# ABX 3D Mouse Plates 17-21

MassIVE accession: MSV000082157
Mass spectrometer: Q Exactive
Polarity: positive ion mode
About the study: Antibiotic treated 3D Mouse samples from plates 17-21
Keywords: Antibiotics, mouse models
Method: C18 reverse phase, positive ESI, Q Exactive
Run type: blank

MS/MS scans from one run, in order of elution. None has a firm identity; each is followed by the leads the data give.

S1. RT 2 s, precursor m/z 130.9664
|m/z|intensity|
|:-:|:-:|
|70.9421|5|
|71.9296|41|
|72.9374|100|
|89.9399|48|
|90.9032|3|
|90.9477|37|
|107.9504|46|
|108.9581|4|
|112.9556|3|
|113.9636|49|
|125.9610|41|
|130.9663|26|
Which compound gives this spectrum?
Reads as inorganic or metal-containing ion.

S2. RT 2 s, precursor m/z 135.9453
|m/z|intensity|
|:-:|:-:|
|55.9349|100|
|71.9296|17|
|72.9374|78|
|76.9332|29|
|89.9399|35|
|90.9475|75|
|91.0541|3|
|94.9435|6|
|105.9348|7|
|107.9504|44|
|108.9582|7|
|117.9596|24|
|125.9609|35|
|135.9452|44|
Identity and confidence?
Reads as inorganic or metal-containing ion.

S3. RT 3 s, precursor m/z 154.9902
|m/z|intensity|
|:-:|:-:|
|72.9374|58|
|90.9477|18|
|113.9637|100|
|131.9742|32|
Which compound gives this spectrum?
Reads as inorganic or metal-containing ion.

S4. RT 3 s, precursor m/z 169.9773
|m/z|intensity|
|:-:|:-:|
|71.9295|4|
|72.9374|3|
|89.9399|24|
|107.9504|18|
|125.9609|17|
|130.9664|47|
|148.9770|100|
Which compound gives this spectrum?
Reads as inorganic or metal-containing ion.

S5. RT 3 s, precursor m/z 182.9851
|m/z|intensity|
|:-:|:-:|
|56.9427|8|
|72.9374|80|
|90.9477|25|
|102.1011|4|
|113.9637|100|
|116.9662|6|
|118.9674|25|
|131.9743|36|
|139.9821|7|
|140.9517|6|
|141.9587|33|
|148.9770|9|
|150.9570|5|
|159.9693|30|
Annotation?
Reads as inorganic or metal-containing ion.

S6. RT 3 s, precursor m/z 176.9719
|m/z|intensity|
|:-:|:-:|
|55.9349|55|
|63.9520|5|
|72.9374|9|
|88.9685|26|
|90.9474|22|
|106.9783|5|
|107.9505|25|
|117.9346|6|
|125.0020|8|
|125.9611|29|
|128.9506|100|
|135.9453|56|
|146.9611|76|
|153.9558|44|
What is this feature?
Reads as inorganic or metal-containing ion.

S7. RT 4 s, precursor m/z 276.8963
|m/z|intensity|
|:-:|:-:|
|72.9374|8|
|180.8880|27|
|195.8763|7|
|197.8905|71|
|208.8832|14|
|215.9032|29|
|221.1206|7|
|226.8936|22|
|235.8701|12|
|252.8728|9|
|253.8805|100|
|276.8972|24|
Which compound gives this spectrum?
Reads as inorganic or metal-containing ion.

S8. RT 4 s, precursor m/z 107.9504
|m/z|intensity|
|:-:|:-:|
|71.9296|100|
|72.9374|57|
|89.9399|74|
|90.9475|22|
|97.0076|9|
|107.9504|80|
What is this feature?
Reads as inorganic or metal-containing ion.

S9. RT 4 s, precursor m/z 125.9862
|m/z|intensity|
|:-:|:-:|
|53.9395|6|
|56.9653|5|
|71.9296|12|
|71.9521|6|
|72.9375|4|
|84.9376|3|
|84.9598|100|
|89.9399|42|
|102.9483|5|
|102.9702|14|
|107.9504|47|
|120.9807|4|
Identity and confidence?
Reads as inorganic or metal-containing ion.

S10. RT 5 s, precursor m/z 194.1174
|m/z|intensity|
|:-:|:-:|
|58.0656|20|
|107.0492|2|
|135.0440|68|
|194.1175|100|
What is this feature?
[M]+ of C11H16NO2; best candidate, uncertain: (4-carboxyphenyl)methyl-trimethylazanium, C[N+](C)(C)Cc1ccc(C(=O)O)cc1.
Annotated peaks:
- 194.1175 C11H16NO2+ (precursor)
- 135.0440 C8H7O2+ (loss of C3H9N)
- 58.0656 C3H8N+ (loss of C8H8O2)
Possible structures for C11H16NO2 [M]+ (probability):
- (4-carboxyphenyl)methyl-trimethylazanium, C[N+](C)(C)Cc1ccc(C(=O)O)cc1, p=0.58
- (3-carboxyphenyl)methyl-trimethylazanium, C[N+](C)(C)Cc1cccc(C(=O)O)c1, p=0.06
- something else, p=0.36

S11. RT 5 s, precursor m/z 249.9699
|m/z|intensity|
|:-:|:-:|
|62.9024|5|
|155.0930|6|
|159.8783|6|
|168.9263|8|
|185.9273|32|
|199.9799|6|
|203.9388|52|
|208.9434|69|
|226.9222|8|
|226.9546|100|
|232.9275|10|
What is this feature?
Reads as inorganic or metal-containing ion.

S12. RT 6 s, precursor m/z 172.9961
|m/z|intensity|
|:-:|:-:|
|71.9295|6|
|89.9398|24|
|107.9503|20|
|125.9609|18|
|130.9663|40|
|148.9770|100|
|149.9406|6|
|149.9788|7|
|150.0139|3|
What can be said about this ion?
Reads as inorganic or metal-containing ion.

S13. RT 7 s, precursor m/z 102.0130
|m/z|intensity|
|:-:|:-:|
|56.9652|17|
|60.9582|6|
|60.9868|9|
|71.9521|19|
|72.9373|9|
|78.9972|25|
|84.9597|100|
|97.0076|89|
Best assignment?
Reads as inorganic or metal-containing ion.

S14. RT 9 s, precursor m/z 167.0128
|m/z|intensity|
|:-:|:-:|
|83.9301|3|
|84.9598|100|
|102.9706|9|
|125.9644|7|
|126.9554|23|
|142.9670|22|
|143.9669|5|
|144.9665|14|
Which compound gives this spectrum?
Reads as inorganic or metal-containing ion.

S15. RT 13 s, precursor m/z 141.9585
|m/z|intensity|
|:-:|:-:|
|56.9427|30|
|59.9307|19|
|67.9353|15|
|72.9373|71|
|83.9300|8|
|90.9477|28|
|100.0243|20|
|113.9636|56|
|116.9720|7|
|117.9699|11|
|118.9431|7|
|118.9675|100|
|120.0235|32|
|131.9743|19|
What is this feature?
Reads as inorganic or metal-containing ion.

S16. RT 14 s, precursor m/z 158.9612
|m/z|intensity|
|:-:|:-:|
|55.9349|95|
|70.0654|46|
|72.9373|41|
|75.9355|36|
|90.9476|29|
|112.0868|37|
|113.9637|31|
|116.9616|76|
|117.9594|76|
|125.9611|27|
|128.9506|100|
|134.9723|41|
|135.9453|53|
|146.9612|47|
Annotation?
Reads as inorganic or metal-containing ion.

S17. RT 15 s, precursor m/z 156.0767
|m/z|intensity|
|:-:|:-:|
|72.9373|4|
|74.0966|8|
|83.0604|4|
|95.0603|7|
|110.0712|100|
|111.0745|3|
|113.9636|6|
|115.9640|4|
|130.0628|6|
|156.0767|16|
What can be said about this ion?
Likely histidine, NC(Cc1c[nH]cn1)C(=O)O (C6H9N3O2, [M+H]+). Likely class: Carboxylic acids and derivatives.
Annotated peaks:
- 156.0767 C6H10N3O2+ (precursor)
- 110.0712 C5H8N3+ histidine immonium
- 95.0603 C5H7N2+ (loss of CH3NO2)
- 83.0604 C4H7N2+ (*Cc1c[nH]cn1)
Possible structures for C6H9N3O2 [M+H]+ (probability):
- histidine, NC(Cc1c[nH]cn1)C(=O)O, p=0.90
- something else, p=0.10

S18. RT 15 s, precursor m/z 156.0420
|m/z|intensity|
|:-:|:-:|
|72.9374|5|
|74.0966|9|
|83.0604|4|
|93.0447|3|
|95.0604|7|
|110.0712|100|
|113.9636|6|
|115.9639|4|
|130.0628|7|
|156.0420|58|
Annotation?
Reads as inorganic or metal-containing ion. A better scan would help confirm this.

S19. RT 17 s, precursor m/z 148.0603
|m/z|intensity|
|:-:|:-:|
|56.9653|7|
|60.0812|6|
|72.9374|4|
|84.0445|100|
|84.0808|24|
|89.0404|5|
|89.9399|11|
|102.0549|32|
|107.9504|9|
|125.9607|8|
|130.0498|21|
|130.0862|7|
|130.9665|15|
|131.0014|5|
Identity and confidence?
Likely glutamic acid, NC(CCC(=O)O)C(=O)O (C5H9NO4, [M+H]+). Likely class: Carboxylic acids and derivatives. A better scan would help confirm this.
Annotated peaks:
- 130.0498 C5H8NO3+ (loss of H2O)
- 102.0549 C4H8NO2+ (loss of CH2O2)
- 84.0445 C4H6NO+ (loss of CH2O2 + H2O)
- 60.0812 C3H10N+ (loss of C2O4)
Possible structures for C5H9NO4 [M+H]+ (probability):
- glutamic acid, NC(CCC(=O)O)C(=O)O, p=0.89
- something else, p=0.11

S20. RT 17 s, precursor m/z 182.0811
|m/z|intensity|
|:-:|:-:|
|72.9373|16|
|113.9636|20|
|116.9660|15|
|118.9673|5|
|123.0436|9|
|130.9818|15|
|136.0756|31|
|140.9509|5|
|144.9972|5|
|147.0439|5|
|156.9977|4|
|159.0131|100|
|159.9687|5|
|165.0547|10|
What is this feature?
Ion formula C9H12NO3+; adduct and structure open. Much of the strong signal is not assigned to this ion.

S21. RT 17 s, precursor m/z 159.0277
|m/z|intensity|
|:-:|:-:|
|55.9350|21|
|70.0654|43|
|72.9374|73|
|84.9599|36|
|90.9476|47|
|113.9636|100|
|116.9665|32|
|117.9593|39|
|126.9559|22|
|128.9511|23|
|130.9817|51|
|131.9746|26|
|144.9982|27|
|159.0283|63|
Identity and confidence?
Reads as inorganic or metal-containing ion.

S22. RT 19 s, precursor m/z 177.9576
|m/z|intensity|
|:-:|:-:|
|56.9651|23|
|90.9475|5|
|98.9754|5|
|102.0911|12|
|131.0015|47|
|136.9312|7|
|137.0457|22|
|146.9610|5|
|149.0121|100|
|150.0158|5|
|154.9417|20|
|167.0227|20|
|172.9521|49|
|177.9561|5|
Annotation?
Reads as metal adduct ion.

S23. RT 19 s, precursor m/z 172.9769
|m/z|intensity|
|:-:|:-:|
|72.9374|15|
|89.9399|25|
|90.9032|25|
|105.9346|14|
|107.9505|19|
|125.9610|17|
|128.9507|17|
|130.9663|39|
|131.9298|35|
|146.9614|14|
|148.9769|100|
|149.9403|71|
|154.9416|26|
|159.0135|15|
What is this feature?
Reads as inorganic or metal-containing ion.

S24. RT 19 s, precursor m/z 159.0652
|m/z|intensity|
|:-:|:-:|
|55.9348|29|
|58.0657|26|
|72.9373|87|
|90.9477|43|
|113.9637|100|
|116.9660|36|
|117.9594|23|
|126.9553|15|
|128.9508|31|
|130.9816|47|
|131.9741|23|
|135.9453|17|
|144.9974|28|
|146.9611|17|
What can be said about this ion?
Reads as inorganic or metal-containing ion. A better scan would help confirm this.

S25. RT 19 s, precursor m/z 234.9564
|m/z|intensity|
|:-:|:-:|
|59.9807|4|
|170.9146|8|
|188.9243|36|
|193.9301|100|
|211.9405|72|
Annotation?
Reads as inorganic or metal-containing ion.

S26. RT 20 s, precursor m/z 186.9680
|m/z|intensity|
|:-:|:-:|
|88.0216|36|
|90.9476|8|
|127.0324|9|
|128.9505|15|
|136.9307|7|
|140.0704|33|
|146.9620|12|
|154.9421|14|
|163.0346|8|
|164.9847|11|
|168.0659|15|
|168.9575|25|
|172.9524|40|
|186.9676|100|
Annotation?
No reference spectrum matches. No confident formula. Losses from the precursor: H2O to 168.9575, CH4O to 154.9421.

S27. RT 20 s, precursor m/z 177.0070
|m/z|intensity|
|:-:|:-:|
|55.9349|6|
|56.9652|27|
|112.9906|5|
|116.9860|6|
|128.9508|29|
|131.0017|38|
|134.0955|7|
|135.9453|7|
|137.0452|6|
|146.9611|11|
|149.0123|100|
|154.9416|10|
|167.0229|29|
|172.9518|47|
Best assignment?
Reads as metal adduct ion.

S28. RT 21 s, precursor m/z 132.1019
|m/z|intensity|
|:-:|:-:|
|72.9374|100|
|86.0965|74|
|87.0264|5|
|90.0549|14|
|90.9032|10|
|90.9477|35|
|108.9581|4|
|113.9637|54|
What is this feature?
Ion formula C6H14NO2+; adduct and structure open. Much of the strong signal is not assigned to this ion.

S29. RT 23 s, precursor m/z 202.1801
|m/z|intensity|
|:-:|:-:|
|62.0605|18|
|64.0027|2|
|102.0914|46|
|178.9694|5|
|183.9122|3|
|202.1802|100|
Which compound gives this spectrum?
Likely 4-Hydroxy-1-(2-hydroxyethyl)-2,2,6,6-tetramethylpiperidine, CC1(C)CC(O)CC(C)(C)N1CCO (C11H23NO2, [M+H]+).
Annotated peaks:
- 202.1802 C11H24NO2+ (precursor)
- 102.0914 C5H12NO+ (loss of C6H12O)
- 62.0605 C2H8NO+ (loss of C9H16O)
Possible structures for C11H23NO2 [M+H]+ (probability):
- 4-Hydroxy-1-(2-hydroxyethyl)-2,2,6,6-tetramethylpiperidine, CC1(C)CC(O)CC(C)(C)N1CCO, p=0.80
- 1-(methoxymethyl)-2,2,6,6-tetramethylpiperidin-4-ol, COCN1C(C)(C)CC(O)CC1(C)C, p=0.03
- something else, p=0.17
